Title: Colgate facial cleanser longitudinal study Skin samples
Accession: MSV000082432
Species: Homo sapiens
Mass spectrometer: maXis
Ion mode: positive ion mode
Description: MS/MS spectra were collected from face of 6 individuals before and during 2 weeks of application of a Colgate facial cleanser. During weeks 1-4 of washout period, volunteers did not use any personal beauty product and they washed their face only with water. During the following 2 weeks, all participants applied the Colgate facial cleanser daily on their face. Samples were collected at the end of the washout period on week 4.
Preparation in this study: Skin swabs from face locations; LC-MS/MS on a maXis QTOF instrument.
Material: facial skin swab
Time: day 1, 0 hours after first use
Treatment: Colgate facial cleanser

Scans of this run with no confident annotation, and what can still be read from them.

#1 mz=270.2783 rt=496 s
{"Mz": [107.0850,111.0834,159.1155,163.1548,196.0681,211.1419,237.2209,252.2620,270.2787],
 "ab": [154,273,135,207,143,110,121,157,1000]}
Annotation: Ion formula C17H36NO+; adduct and structure open. A better scan would help confirm this.

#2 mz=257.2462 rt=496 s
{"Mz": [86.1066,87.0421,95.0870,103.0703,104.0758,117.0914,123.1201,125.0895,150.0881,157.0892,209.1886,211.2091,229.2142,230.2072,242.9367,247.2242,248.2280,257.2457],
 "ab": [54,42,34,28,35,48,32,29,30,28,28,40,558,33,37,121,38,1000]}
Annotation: Tentatively Ethyl myristate, CCCCCCCCCCCCCC(=O)OCC or a related isomer (C16H32O2, [M+H]+). Likely class: Fatty Acyls. A better scan would help confirm this. (p = 0.57).
Assigned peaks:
257.2457 = C16H33O2+ precursor
229.2142 = C14H29O2+ (loss of C2H4)
209.1886 = C14H25O+ (loss of C2H8O)
117.0914 = C6H13O2+ (loss of C10H20)
Possible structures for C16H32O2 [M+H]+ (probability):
57% Ethyl myristate, CCCCCCCCCCCCCC(=O)OCC
3% ethyl 3-tert-butyldecanoate, CCCCCCCC(CC(=O)OCC)C(C)(C)C
40% none of these

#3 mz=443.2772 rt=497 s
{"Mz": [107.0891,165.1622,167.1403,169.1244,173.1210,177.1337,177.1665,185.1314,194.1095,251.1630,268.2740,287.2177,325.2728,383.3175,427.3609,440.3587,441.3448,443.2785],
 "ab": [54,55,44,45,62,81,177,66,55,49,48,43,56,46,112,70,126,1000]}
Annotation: Tentative composition C25H40NaO5+. This ion alone may not settle the call.
